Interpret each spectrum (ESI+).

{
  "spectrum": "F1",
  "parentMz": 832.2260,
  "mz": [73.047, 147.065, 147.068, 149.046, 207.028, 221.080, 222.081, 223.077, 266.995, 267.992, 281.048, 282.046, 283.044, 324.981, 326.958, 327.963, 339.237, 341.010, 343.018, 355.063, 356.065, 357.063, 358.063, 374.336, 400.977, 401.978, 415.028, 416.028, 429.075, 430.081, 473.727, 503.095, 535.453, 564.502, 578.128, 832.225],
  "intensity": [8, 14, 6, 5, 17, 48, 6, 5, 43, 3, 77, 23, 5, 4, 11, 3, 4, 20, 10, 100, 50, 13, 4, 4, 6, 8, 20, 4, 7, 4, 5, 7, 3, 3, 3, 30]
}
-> Likely siloxane background ion. (p = 0.95). tR 950 s. Collision energy 15.

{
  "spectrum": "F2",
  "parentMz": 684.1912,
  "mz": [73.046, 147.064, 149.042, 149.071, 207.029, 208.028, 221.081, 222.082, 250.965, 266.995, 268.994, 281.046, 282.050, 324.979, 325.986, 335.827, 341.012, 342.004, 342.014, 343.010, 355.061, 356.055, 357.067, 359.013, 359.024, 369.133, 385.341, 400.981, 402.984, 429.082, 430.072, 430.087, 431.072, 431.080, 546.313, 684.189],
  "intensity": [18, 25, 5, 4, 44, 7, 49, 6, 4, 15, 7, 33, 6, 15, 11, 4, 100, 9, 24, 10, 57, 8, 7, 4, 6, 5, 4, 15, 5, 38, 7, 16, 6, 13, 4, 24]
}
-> Likely siloxane background ion. (p = 0.95). tR 957 s. Collision energy 15.

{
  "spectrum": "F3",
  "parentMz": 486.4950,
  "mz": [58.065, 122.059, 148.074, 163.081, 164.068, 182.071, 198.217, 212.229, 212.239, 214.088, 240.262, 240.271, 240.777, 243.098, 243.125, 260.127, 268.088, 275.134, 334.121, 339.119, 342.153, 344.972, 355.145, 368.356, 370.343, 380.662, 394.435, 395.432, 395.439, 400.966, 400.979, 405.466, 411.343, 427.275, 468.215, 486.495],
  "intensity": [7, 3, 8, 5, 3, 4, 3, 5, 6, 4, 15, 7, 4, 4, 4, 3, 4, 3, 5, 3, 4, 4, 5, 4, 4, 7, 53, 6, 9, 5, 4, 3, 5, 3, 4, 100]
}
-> Losses from the precursor: C3H9NO2 to 395.432. tR 951 s. Collision energy 15.

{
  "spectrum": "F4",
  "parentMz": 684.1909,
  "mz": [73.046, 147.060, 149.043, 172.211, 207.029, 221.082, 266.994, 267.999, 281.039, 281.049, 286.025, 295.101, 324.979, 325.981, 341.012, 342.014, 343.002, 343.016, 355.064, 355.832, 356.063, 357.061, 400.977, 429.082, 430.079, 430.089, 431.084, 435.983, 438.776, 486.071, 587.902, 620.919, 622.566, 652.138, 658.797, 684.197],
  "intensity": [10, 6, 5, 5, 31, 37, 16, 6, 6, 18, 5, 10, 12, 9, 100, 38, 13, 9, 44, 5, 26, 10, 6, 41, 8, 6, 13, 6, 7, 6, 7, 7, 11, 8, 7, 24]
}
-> Tentative formulas, best first: C33H34NO15+ (score 0.29, explains 89%). tR 945 s. Collision energy 15.

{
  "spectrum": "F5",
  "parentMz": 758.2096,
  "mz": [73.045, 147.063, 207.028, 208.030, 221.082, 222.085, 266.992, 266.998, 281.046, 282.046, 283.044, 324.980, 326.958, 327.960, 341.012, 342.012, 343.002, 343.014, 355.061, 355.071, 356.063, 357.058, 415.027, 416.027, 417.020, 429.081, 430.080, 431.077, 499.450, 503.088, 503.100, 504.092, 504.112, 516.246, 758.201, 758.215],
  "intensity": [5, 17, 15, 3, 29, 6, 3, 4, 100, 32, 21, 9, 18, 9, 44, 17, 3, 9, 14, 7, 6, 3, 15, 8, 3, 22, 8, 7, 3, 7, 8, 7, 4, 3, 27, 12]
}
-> Likely siloxane background ion. (p = 0.95). tR 960 s. Collision energy 15.

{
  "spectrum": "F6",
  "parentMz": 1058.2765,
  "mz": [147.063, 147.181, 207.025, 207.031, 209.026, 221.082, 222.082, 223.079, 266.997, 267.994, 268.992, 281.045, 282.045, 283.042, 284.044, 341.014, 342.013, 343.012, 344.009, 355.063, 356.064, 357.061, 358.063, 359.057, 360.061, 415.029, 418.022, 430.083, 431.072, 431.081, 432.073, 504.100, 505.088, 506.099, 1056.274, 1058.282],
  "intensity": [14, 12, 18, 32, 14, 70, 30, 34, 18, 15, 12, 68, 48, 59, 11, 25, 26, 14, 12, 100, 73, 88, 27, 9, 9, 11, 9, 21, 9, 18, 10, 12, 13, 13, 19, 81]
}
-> Likely siloxane background ion. A better scan would help confirm this. (p = 0.93). tR 947 s. Collision energy 15.

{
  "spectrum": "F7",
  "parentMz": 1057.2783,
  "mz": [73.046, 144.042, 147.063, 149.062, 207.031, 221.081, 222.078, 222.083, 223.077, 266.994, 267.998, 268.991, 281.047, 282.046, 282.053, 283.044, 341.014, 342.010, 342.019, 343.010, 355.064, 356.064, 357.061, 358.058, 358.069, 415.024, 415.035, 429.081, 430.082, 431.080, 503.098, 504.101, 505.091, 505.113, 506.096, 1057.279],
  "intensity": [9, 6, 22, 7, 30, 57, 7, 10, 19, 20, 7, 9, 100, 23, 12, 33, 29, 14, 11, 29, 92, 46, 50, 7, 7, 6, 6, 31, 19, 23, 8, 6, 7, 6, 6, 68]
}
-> Likely siloxane background ion. A better scan would help confirm this. (p = 0.93). tR 963 s. Collision energy 15.

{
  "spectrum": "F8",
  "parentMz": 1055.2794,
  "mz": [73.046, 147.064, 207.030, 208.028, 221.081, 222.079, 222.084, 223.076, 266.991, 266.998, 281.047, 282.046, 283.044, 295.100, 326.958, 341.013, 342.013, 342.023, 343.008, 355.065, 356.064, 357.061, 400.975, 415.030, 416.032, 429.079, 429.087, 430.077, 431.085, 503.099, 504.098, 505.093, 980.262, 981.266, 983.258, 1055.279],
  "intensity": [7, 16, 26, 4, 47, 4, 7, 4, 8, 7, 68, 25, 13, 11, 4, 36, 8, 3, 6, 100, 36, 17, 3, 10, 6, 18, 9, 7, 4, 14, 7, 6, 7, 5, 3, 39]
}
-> Likely siloxane background ion. A better scan would help confirm this. (p = 0.93). tR 940 s. Collision energy 15.

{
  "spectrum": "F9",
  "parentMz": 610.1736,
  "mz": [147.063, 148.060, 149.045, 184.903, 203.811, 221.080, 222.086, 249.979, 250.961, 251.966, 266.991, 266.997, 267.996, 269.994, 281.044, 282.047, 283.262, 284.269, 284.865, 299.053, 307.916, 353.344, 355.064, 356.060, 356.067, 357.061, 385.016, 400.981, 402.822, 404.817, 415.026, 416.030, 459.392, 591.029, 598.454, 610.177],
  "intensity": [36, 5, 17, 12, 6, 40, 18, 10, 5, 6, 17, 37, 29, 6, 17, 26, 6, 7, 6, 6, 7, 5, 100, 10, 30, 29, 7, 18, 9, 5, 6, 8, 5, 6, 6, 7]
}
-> Tentative formulas, best first: C20H37NO18P+ (score 0.32, explains 90%). tR 959 s. Collision energy 15.

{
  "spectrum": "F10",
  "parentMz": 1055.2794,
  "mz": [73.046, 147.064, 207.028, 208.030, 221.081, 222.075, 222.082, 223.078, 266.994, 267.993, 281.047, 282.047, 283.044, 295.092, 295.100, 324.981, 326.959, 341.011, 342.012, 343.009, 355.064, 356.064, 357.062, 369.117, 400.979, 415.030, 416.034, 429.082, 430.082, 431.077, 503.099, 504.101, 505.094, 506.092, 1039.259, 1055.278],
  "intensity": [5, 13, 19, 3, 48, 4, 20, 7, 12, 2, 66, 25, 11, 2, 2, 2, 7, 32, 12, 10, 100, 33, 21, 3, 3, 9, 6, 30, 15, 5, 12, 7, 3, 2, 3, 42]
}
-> Likely siloxane background ion. A better scan would help confirm this. (p = 0.93). tR 942 s. Collision energy 15.

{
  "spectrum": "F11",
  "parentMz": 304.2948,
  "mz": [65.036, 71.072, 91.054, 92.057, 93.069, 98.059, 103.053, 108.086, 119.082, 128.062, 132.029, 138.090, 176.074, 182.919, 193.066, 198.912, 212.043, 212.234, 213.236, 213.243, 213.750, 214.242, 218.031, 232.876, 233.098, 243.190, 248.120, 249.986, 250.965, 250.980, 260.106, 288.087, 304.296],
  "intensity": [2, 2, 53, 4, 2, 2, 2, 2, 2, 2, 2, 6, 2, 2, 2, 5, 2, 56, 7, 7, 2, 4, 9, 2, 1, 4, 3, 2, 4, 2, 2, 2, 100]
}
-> Tentative formulas, best first: C16H38N3O2+ (score 0.30, explains 57%). tR 956 s. Collision energy 15.

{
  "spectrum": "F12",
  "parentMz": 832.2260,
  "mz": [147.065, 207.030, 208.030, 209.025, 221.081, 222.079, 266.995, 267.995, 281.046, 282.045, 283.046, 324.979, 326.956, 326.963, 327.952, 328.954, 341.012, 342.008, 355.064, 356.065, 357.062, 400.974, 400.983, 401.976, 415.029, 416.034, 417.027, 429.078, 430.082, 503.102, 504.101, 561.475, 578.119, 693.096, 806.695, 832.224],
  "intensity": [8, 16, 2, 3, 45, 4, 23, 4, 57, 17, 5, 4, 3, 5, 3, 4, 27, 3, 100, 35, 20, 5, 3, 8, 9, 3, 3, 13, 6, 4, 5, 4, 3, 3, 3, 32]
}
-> Likely siloxane background ion. (p = 0.95). tR 949 s. Collision energy 15.

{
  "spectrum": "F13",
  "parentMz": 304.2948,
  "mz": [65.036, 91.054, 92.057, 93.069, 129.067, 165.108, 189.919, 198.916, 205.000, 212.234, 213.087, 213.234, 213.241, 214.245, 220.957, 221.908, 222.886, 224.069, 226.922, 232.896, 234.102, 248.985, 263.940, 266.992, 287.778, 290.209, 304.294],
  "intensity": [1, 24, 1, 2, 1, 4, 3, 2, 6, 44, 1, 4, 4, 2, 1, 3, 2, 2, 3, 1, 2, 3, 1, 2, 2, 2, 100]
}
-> Tentative formulas, best first: C16H38N3O2+ (score 0.10, explains 36%). tR 956 s. Collision energy 15.

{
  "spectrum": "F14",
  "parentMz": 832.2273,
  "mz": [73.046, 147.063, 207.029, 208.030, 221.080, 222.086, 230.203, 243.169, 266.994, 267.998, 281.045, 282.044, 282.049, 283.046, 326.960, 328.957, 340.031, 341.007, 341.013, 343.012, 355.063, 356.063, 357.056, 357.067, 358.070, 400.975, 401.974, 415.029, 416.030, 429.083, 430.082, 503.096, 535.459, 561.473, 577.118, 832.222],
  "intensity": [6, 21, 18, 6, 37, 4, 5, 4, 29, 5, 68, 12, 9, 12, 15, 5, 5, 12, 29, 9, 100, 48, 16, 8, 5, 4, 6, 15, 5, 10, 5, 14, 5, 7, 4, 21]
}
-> Likely siloxane background ion. (p = 0.95). tR 960 s. Collision energy 15.

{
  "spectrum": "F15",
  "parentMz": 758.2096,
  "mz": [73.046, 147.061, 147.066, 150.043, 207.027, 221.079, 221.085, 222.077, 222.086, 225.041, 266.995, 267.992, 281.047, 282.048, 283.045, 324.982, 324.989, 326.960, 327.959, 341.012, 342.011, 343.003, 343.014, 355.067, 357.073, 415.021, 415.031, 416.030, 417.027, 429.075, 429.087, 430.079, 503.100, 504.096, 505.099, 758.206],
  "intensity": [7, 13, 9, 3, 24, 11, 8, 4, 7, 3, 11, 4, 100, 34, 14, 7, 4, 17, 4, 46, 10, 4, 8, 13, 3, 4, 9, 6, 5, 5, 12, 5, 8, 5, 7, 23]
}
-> Likely siloxane background ion. (p = 0.95). tR 960 s. Collision energy 15.

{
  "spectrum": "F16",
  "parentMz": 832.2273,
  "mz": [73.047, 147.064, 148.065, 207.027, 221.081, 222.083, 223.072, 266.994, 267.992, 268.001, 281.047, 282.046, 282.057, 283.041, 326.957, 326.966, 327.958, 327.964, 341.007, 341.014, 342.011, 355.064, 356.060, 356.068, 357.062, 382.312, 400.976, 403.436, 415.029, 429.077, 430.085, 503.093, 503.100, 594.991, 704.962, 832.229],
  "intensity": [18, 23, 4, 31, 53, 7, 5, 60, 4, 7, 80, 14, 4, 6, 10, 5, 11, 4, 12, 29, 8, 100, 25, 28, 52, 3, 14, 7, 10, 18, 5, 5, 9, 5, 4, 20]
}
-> Likely siloxane background ion. (p = 0.95). tR 960 s. Collision energy 15.

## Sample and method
Instrument: Waters SYNAPT G2-S
